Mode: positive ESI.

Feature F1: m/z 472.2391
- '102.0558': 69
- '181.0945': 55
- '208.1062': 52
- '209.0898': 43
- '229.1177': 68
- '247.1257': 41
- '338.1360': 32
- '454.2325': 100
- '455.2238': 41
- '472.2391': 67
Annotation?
Best ion formula, uncertain: C20H34N5O8+. Confidence 0.58. RT 1.0 min.
Peaks: 102.0558 C4H8NO2+; 208.1062 C10H14N3O2+; 229.1177 C10H17N2O4+; 472.2391 C20H34N5O8+ precursor
Ranked candidates for C20H33N5O8 [M+H]+: CC(C)C(NC(=O)C(CCC(=O)O)NC(=O)C(CCC(N)=O)NC(=O)C1CCCN1)C(=O)O (in silico), p=0.07; CC(C)CC1NC(=O)C(C)NC(=O)C(C)NC(=O)C(C(C)O)NC(=O)C(CC(=O)O)NC1=O, p=0.04; NC(=O)CCC(NC(=O)C1CCCN1)C(=O)NC(CCCCNC(=O)CCC(=O)O)C(=O)O (in silico), p=0.03; not listed, p=0.86

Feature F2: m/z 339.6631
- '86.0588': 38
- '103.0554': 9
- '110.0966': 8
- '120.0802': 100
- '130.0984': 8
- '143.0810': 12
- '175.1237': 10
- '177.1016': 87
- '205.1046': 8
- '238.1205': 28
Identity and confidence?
Low-mass fragments fit 120.0802 C8H10N+, 110.0966 C7H12N+, 86.0588 C4H8NO+. Often a marker: 120.0802 (phenylalanine immonium); isomers are possible. RT 1.0 min.

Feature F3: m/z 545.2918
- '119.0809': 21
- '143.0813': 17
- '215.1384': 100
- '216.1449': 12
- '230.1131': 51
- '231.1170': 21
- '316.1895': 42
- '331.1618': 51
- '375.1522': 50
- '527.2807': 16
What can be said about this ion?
Likely formula C23H40N6O9 ([M+H]+, ion C23H41N6O9+). Confidence 0.79. RT 1.0 min.
Peaks: 119.0809 C4H11N2O2+; 143.0813 C6H11N2O2+; 215.1384 C10H19N2O3+; 216.1449 C8H18N5O2+; 230.1131 C9H16N3O4+; 316.1895 C19H26NO3+; 375.1522 C14H23N4O8+; 527.2807 C23H39N6O8+ loss of H2O

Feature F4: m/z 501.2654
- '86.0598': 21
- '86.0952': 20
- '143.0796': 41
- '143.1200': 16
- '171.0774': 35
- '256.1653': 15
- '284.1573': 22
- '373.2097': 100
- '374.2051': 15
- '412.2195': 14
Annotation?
Likely formula C21H36N6O8 ([M+H]+, ion C21H37N6O8+). Confidence 0.77. RT 1.0 min.
Peaks: 86.0598 C4H8NO+; 86.0952 C5H12N+; 171.0774 C10H9N3+•; 256.1653 C12H22N3O3+; 412.2195 C18H30N5O6+ loss of C3H7NO2

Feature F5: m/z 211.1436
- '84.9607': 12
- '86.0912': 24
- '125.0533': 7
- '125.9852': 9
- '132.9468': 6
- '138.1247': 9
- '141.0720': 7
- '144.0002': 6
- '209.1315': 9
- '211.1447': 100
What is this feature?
Composition C11H19N2O2+; not identified further. This scan alone may not settle the call. RT 1.1 min.

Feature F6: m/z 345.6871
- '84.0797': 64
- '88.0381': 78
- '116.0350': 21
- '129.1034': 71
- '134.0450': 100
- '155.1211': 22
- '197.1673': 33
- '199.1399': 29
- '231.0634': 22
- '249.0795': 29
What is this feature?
Low-mass fragments fit 88.0381 C3H6NO2+, 84.0797 C5H10N+. Often a marker: 84.0797 (lysine or pipecolate immonium); isomers are possible. RT 1.1 min.

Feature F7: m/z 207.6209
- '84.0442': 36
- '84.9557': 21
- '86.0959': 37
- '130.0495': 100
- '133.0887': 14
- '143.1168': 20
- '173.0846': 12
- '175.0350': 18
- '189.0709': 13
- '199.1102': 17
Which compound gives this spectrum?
Not annotated. RT 1.1 min.

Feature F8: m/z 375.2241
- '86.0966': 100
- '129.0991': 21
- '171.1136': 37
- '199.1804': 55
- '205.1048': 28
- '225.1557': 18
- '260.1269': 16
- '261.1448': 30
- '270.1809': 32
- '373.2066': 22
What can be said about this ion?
Best ion formula, uncertain: C16H31N4O6+. Confidence 0.58. RT 1.1 min.
Peaks: 86.0966 C5H12N+; 171.1136 C8H15N2O2+; 199.1804 C11H23N2O+; 225.1557 C7H21N4O4+; 260.1269 C15H18NO3+; 261.1448 C11H21N2O5+; 270.1809 C13H24N3O3+

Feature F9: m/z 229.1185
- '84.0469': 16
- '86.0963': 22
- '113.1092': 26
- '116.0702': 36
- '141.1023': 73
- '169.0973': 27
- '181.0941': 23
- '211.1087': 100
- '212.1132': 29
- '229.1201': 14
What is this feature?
Likely formula C10H16N2O4 ([M+H]+, ion C10H17N2O4+). This scan alone may not settle the call. Confidence 0.91. RT 1.1 min.
Peaks: 86.0963 C5H12N+; 116.0702 C5H10NO2+; 141.1023 C7H13N2O+ loss of C3H4O3; 169.0973 C8H13N2O2+ loss of C2H4O2; 211.1087 C10H15N2O3+ loss of H2O; 229.1201 C10H17N2O4+ precursor
Ranked candidates for C10H16N2O4 [M+H]+: CC(C)CC1NC(=O)C(CC(=O)O)NC1=O, p=0.18; not listed, p=0.82

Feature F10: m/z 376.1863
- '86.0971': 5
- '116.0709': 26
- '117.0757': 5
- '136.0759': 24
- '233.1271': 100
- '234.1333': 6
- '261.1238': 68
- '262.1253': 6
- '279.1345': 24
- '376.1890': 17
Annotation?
[M+H]+ of C19H25N3O5; probably Pro-Tyr-Pro, O=C(NC(Cc1ccc(O)cc1)C(=O)N1CCCC1C(=O)O)C1CCCN1 or a near isomer. Confidence 0.72. RT 1.2 min.
Peaks: 86.0971 C5H12N+; 116.0709 C5H10NO2+; 136.0759 C8H10NO+; 233.1271 C13H17N2O2+; 261.1238 C14H17N2O3+; 279.1345 C14H19N2O4+ loss of C5H7NO; 376.1890 C19H26N3O5+ precursor
Ranked candidates for C19H25N3O5 [M+H]+: Pro-Tyr-Pro, O=C(NC(Cc1ccc(O)cc1)C(=O)N1CCCC1C(=O)O)C1CCCN1, p=0.72; not listed, p=0.28

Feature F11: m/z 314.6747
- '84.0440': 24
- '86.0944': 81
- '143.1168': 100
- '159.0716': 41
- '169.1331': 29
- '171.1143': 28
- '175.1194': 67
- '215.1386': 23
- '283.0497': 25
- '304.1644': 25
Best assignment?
Low-mass fragments fit 84.0440 C4H6NO+. Often a marker: 84.0440 (glutamate or glutamine fragment); isomers are possible. RT 1.2 min.

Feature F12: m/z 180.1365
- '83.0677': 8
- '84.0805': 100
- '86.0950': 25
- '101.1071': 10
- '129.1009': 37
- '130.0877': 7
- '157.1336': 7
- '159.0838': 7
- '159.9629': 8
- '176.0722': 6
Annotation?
Low-mass fragments fit 86.0950 C5H12N+, 84.0805 C5H10N+. Often a marker: 86.0950 (leucine or isoleucine immonium), 84.0805 (lysine or pipecolate immonium); isomers are possible. RT 1.2 min.

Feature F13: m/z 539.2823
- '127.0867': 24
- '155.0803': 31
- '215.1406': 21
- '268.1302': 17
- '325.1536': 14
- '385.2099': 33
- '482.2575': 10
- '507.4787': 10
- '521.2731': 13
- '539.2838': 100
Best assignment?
Likely formula C24H38N6O8 ([M+H]+, ion C24H39N6O8+). Likely class: Polypeptides. This scan alone may not settle the call. Confidence 0.92. RT 1.3 min.
Peaks: 127.0867 C6H11N2O+; 155.0803 C7H11N2O2+; 215.1406 C13H17N3+•; 482.2575 C22H36N5O7+ loss of C2H3NO; 521.2731 C24H37N6O7+ loss of H2O; 539.2838 C24H39N6O8+ precursor
Ranked candidates for C24H38N6O8 [M+H]+: CC(C)C(NC(=O)C1CCCN1C(=O)CNC(=O)C1CC(O)CN1C(=O)C1CCCN1C(=O)CN)C(=O)O (in silico), p=0.18; not listed, p=0.82

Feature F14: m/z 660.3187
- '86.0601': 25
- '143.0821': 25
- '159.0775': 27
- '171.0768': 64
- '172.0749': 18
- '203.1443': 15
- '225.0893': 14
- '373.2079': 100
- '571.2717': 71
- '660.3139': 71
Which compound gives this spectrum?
Likely formula C27H45N7O12 ([M+H]+, ion C27H46N7O12+). Confidence 0.90. RT 1.3 min.
Peaks: 86.0601 C4H8NO+; 143.0821 C6H11N2O2+; 159.0775 C9H9N3+•; 171.0768 C7H11N2O3+; 172.0749 C11H10NO+; 571.2717 C24H39N6O10+ loss of C3H7NO2; 660.3139 C27H46N7O12+ precursor

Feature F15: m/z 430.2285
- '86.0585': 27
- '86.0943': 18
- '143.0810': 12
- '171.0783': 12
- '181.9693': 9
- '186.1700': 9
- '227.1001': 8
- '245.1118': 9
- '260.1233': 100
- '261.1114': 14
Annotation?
Likely formula C18H31N5O7 ([M+H]+, ion C18H32N5O7+). Likely class: Carboxylic acids and derivatives. This scan alone may not settle the call. Confidence 0.91. RT 1.3 min.
Peaks: 143.0810 C6H11N2O2+; 171.0783 C10H9N3+•; 186.1700 C8H20N5+; 245.1118 C10H17N2O5+; 260.1233 C10H18N3O5+; 261.1114 C15H17O4+
Ranked candidates for C18H31N5O7 [M+H]+: CC(C)CC(NC(=O)CN)C(=O)N1CC(O)CC1C(=O)NCC(=O)NC(C)C(=O)O (in silico), p=0.08; CCC(C)C(NC(=O)CN)C(=O)N1CC(O)CC1C(=O)NCC(=O)NC(C)C(=O)O (in silico), p=0.03; not listed, p=0.89

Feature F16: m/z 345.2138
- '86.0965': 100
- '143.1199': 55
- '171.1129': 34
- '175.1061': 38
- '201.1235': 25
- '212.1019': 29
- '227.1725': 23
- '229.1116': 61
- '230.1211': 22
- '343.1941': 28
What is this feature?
Best ion formula, uncertain: C15H29N4O5+. This scan alone may not settle the call. Confidence 0.81. RT 1.3 min.
Peaks: 86.0965 C5H12N+; 171.1129 C8H15N2O2+; 175.1061 C7H15N2O3+; 201.1235 C9H17N2O3+; 212.1019 C9H14N3O3+

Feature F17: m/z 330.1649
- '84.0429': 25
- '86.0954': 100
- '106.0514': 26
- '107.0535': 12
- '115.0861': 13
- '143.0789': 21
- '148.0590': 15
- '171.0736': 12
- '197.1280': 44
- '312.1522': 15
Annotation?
Best ion formula, uncertain: C14H24N3O6+. Confidence 0.63. RT 1.3 min.
Peaks: 84.0429 C4H6NO+; 86.0954 C5H12N+; 106.0514 C6H6N2+•; 115.0861 C5H11N2O+; 148.0590 C5H10NO4+; 197.1280 C10H17N2O2+; 312.1522 C14H22N3O5+ loss of H2O

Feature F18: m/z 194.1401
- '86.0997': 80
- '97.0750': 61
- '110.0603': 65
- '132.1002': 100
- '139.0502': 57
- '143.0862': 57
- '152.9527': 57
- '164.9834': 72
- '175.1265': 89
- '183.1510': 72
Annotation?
Best ion formula, uncertain: C8H20NO4+. This scan alone may not settle the call. Much of the strong signal is not assigned to this ion. RT 1.3 min.

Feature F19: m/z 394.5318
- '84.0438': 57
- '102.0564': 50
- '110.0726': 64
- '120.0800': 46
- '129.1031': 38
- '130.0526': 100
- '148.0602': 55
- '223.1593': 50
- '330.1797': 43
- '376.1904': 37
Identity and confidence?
Low-mass fragments fit 129.1031 C6H13N2O+, 120.0800 C8H10N+, 84.0438 C4H6NO+. Often a marker: 120.0800 (phenylalanine immonium), 84.0438 (glutamate or glutamine fragment); isomers are possible. RT 1.4 min.

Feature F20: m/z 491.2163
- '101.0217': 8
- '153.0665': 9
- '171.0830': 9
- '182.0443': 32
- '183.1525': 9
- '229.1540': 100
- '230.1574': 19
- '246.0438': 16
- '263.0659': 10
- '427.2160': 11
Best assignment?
Likely formula C20H34N4O8S ([M+H]+, ion C20H35N4O8S+). This scan alone may not settle the call. Confidence 0.85. RT 1.4 min.
Peaks: 153.0665 C7H9N2O2+; 171.0830 C9H15OS+; 182.0443 C8H8NO4+; 229.1540 C11H21N2O3+; 246.0438 C9H12NO5S+; 427.2160 C19H31N4O7+ loss of CH4OS

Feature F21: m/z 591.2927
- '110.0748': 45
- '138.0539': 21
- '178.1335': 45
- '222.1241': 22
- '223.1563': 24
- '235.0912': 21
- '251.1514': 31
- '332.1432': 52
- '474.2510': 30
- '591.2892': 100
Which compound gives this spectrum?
Unknown. RT 1.4 min.

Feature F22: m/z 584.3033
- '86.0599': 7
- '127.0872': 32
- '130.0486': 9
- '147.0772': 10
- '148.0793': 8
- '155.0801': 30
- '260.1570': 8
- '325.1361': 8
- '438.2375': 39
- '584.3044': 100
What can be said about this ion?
Likely formula C25H41N7O9 ([M+H]+, ion C25H42N7O9+). Likely class: Polypeptides. This scan alone may not settle the call. Confidence 0.91. RT 1.4 min.
Peaks: 86.0599 C4H8NO+; 127.0872 C6H11N2O+; 130.0486 C5H8NO3+; 147.0772 C5H11N2O3+; 155.0801 C7H11N2O2+; 584.3044 C25H42N7O9+ precursor

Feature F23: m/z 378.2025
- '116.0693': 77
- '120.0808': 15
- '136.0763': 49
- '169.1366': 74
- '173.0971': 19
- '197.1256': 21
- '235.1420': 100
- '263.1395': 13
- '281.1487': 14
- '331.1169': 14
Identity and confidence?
Likely formula C19H27N3O5 ([M+H]+, ion C19H28N3O5+). Likely class: Carboxylic acids and derivatives. Confidence 0.83. RT 1.5 min.
Peaks: 116.0693 C5H10NO2+; 120.0808 C8H10N+; 136.0763 C8H10NO+; 235.1420 C13H19N2O2+; 263.1395 C14H19N2O3+; 281.1487 C14H21N2O4+ loss of C5H7NO
Ranked candidates for C19H27N3O5 [M+H]+: Val-Tyr-Pro, CC(C)C(N)C(=O)NC(Cc1ccc(O)cc1)C(=O)N1CCCC1C(=O)O, p=0.20; Tyr-Val-Pro, CC(C)C(NC(=O)C(N)Cc1ccc(O)cc1)C(=O)N1CCCC1C(=O)O, p=0.20; not listed, p=0.60

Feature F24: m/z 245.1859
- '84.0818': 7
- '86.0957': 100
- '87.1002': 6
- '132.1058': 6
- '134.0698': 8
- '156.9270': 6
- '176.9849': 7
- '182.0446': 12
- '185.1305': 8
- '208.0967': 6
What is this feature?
Tentatively Leucylleucine, CC(C)CC(N)C(=O)NC(CC(C)C)C(=O)O or a related isomer (C12H24N2O3, [M+H]+). Likely class: Carboxylic acids and derivatives. Confidence 0.63. RT 1.5 min.
Peaks: 84.0818 C5H10N+; 86.0957 C5H12N+
Ranked candidates for C12H24N2O3 [M+H]+: Leucylleucine, CC(C)CC(N)C(=O)NC(CC(C)C)C(=O)O, p=0.16; H-Leu-Ile-OH, CCC(C)C(NC(=O)C(N)CC(C)C)C(=O)O, p=0.06; 2-[[(2S)-2-amino-4-methylpentanoyl]amino]hexanoic acid, CCCCC(NC(=O)C(N)CC(C)C)C(=O)O, p=0.06; not listed, p=0.72

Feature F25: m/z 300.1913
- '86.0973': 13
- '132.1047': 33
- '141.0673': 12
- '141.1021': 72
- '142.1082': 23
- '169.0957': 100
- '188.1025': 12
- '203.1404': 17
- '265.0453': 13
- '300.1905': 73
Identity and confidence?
Likely formula C14H25N3O4 ([M+H]+, ion C14H26N3O4+). This scan alone may not settle the call. Confidence 0.74. RT 1.5 min.
Peaks: 86.0973 C5H12N+; 141.1021 C7H13N2O+; 169.0957 C8H13N2O2+; 188.1025 C7H14N3O3+; 203.1404 C12H17N3+•; 300.1905 C14H26N3O4+ precursor
Ranked candidates for C14H25N3O4 [M+H]+: Pro-Ala-Ile, CCC(C)C(NC(=O)C(C)NC(=O)C1CCCN1)C(=O)O, p=0.28; not listed, p=0.72

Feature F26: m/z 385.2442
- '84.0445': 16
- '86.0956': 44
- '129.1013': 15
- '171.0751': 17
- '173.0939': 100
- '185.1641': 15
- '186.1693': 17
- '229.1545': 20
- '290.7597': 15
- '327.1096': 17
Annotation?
Best ion formula, uncertain: C18H33N4O5+. Confidence 0.63. RT 1.5 min.
Peaks: 84.0445 C4H6NO+; 86.0956 C5H12N+; 129.1013 C6H13N2O+; 171.0751 C7H11N2O3+; 173.0939 C10H11N3+•; 185.1641 C10H21N2O+; 229.1545 C11H21N2O3+
Ranked candidates for C18H32N4O5 [M+H]+: CC(C)CC(NC(=O)C(N)C(C)C)C(=O)N1CCCC1C(=O)NCC(=O)O, p=0.08; CCC(C)C(NC(=O)C(N)C(C)C)C(=O)N1CCCC1C(=O)NCC(=O)O (in silico), p=0.03; CC(C)CC(N)C(=O)NC(C(=O)N1CCCC1C(=O)NCC(=O)O)C(C)C (in silico), p=0.03; not listed, p=0.86

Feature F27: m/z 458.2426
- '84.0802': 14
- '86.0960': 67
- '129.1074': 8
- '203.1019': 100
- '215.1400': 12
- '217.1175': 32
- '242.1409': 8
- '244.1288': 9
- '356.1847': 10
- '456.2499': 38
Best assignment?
Low-mass fragments fit 86.0960 C5H12N+, 84.0802 C5H10N+. Often a marker: 86.0960 (leucine or isoleucine immonium); isomers are possible. RT 1.6 min.

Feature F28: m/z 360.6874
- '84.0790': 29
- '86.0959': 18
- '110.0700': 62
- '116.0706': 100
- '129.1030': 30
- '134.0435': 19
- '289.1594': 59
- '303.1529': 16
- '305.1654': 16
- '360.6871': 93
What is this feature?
Low-mass fragments fit 129.1030 C6H13N2O+, 116.0706 C5H10NO2+, 86.0959 C5H12N+. Often a marker: 86.0959 (leucine or isoleucine immonium); isomers are possible. RT 1.6 min.

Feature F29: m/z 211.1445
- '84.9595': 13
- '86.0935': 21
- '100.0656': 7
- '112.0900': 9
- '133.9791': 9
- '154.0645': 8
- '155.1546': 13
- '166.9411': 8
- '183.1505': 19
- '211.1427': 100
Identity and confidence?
Likely formula C11H18N2O2 ([M+H]+, ion C11H19N2O2+). RT 1.6 min.

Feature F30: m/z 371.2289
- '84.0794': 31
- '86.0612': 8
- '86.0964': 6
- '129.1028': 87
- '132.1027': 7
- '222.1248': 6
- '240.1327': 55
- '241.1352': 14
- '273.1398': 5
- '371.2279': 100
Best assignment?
Best ion formula, uncertain: C17H31N4O5+. Confidence 0.58. RT 1.6 min.
Peaks: 84.0794 C5H10N+; 86.0964 C5H12N+; 129.1028 C6H13N2O+; 132.1027 C6H14NO2+; 240.1327 C11H18N3O3+; 371.2279 C17H31N4O5+ precursor

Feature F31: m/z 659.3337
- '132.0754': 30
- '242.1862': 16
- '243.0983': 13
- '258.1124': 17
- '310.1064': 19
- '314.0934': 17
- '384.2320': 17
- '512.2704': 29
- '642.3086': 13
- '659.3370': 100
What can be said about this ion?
Likely formula C27H46N8O11 ([M+H]+, ion C27H47N8O11+). Likely class: Polypeptides. This scan alone may not settle the call. Confidence 0.87. RT 1.7 min.
Peaks: 242.1862 C12H24N3O2+; 258.1124 C15H16NO3+; 512.2704 C23H38N5O8+; 642.3086 C27H44N7O11+ loss of NH3; 659.3370 C27H47N8O11+ precursor

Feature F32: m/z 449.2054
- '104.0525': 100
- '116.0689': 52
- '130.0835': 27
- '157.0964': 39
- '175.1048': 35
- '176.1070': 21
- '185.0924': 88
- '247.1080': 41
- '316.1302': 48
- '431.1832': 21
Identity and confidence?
Best ion formula, uncertain: C18H33N4O7S+. Confidence 0.58. RT 1.7 min.
Peaks: 104.0525 C4H10NS+; 157.0964 C7H13N2O2+; 176.1070 C11H14NO+; 185.0924 C8H13N2O3+
Ranked candidates for C18H32N4O7S [M+H]+: CSCCC(NC(=O)C(NC(=O)C(N)C(C)O)C(C)O)C(=O)N1CCCC1C(=O)O, p=0.32; not listed, p=0.68

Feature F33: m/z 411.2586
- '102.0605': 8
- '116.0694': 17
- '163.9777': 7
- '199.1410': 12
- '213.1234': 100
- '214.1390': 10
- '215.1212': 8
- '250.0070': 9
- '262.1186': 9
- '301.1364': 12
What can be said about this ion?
Tentatively CC(C)C(N)C(=O)NC(C(=O)N1CCCC1C(=O)N1CCCC1C(=O)O)C(C)C or a related isomer (C20H34N4O5, [M+H]+). Likely class: Polypeptides. This scan alone may not settle the call. Confidence 0.58. RT 1.7 min.
Peaks: 116.0694 C5H10NO2+; 213.1234 C10H17N2O3+
Ranked candidates for C20H34N4O5 [M+H]+: CC(C)C(N)C(=O)NC(C(=O)N1CCCC1C(=O)N1CCCC1C(=O)O)C(C)C, p=0.58; not listed, p=0.42

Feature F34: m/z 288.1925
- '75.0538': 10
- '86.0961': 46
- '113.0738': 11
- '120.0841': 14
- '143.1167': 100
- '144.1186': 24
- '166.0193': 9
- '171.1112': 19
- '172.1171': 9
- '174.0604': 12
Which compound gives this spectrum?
Likely formula C13H25N3O4 ([M+H]+, ion C13H26N3O4+). This scan alone may not settle the call. Confidence 0.78. RT 1.7 min.
Peaks: 86.0961 C5H12N+; 143.1167 C7H15N2O+; 171.1112 C8H15N2O2+
Ranked candidates for C13H25N3O4 [M+H]+: Gly-Val-Ile, CCC(C)C(NC(=O)C(NC(=O)CN)C(C)C)C(=O)O, p=0.11; Gly-Val-Leu, CC(C)CC(NC(=O)C(NC(=O)CN)C(C)C)C(=O)O, p=0.10; Val-Gly-Ile, CCC(C)C(NC(=O)CNC(=O)C(N)C(C)C)C(=O)O, p=0.05; not listed, p=0.74

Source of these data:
Species named by the depositors: Homo sapiens
Mass spectrometer: maXis
Study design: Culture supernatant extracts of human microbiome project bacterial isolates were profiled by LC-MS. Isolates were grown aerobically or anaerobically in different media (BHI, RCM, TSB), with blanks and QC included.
Medium: brain heart infusion broth
Setting: aerobic
Extract: SPE, 100% methanol elution
Method: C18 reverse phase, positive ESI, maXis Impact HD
Material: culture supernatant
Strain: Staphylococcus epidermidis NIHLM020
Title: HMP cultures full set
